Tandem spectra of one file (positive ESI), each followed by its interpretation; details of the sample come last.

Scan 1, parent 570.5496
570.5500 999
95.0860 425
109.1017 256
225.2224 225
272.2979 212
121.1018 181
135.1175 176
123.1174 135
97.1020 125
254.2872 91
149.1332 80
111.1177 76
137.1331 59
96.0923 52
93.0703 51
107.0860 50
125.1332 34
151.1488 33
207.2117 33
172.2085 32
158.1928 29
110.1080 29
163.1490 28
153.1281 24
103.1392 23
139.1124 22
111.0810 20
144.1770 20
By mass alone: 163.1490 C12H19+, 153.1281 C10H17O+, 151.1488 C11H19+, 149.1332 C11H17+, 139.1124 C9H15O+, 137.1331 C10H17+, 135.1175 C10H15+, 125.1332 C9H17+, 123.1174 C9H15+, 121.1018 C9H13+, 111.1177 C8H15+, 109.1017 C8H13+, 107.0860 C8H11+, 97.1020 C7H13+, 95.0860 C7H11+, 93.0703 C7H9+. Tentative formulas, best first: C35H72NO4+ 0.20. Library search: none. It comes off at 27.8 min.

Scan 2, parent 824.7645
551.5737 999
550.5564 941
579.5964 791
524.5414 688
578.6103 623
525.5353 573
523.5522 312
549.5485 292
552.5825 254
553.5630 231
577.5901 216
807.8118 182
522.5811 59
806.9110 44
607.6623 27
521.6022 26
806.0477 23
Tentative composition C51H100NO6+. What was isolated is the M+2 isotope of that ion. It comes off at 27.8 min.

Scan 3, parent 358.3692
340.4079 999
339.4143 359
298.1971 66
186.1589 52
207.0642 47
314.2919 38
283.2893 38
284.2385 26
Tentative composition C22H48NO2+. Some main peaks are unassigned, so the spectrum may be mixed. It comes off at 27.8 min.

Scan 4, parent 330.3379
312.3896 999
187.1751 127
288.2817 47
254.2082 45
Tentative composition C20H44NO2+. Some main peaks are unassigned, so the spectrum may be mixed. It comes off at 27.9 min.

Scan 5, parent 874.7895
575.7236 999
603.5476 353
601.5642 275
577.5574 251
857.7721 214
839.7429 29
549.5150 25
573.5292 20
Tentative composition C55H104NO6+. It comes off at 27.9 min.

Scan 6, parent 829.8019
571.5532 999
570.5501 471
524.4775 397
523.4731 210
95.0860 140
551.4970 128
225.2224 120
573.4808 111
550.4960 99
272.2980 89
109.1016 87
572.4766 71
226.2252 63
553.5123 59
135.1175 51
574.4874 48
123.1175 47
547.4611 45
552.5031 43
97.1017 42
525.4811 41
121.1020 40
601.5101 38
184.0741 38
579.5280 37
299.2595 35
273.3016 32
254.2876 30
By mass alone: 135.1175 C10H15+, 109.1016 C8H13+, 95.0860 C7H11+. No formula scored well. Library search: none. It comes off at 27.9 min.

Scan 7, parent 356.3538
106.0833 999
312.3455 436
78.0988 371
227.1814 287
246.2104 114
Tentative composition C22H46NO2+. Some main peaks are unassigned, so the spectrum may be mixed. It comes off at 27.9 min.

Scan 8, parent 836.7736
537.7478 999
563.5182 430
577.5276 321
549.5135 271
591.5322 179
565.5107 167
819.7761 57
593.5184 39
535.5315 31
Tentative composition C52H102NO6+. It comes off at 27.9 min.

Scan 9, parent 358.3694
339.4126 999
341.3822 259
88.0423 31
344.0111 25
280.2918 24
Tentative composition C22H48NO2+. Some main peaks are unassigned, so the spectrum may be mixed. It comes off at 28.0 min.

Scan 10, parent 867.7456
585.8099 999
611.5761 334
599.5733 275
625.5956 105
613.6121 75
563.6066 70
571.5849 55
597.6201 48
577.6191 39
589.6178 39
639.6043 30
Composition C54H100NaO6+; not identified further. This scan alone may not settle the call. It comes off at 28.0 min.

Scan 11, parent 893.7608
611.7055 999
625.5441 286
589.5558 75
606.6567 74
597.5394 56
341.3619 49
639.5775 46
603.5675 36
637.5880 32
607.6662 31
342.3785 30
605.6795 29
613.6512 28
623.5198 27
Tentative composition C56H102NaO6+. This scan alone may not settle the call. It comes off at 28.1 min.

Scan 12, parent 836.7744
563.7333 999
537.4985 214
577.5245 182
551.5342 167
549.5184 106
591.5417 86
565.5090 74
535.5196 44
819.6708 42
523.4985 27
Tentative composition C52H102NO6+. This scan alone may not settle the call. It comes off at 28.1 min.

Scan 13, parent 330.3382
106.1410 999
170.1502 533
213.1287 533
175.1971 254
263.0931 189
Tentative composition C20H44NO2+. Some main peaks are unassigned, so the spectrum may be mixed. It comes off at 28.2 min.

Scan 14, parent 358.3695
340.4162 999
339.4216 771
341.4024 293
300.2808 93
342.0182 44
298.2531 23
Tentative composition C22H48NO2+. This scan alone may not settle the call. Some main peaks are unassigned, so the spectrum may be mixed. It comes off at 28.2 min.

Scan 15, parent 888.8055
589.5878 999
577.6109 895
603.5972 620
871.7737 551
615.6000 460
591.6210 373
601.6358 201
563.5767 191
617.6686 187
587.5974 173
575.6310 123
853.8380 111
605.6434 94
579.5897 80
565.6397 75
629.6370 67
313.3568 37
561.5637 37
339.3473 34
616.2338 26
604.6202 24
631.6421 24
Tentative composition C56H106NO6+. It comes off at 28.2 min.

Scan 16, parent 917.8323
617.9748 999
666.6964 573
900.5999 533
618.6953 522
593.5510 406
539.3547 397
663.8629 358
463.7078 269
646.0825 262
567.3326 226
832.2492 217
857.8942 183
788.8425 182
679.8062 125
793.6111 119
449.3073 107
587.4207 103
Tentative composition C57H109N2O6+. This ion alone may not settle the call. It comes off at 28.2 min.

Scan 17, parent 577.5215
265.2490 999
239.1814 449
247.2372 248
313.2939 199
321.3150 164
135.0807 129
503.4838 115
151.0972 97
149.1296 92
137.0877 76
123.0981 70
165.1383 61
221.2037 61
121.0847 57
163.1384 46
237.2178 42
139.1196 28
Tentative composition C37H69O4+. Some main peaks are unassigned, so the spectrum may be mixed. It comes off at 28.3 min.

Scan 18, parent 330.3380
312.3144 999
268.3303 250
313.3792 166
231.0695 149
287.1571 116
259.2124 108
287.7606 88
Tentative composition C20H44NO2+. Some main peaks are unassigned, so the spectrum may be mixed. It comes off at 28.3 min.

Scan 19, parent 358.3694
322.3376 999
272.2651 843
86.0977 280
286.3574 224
Tentative composition C22H48NO2+. Some main peaks are unassigned, so the spectrum may be mixed. It comes off at 28.3 min.

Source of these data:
Organism: Homo sapiens
Mass spectrometer: LTQ Orbitrap Velos
Preparation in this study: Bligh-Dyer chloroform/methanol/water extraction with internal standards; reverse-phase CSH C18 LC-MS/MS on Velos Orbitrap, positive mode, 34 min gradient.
Strain: HEK293T
Material: cells
Treatment: viral protein NSP6 plasmid
Time: 48 h
Project: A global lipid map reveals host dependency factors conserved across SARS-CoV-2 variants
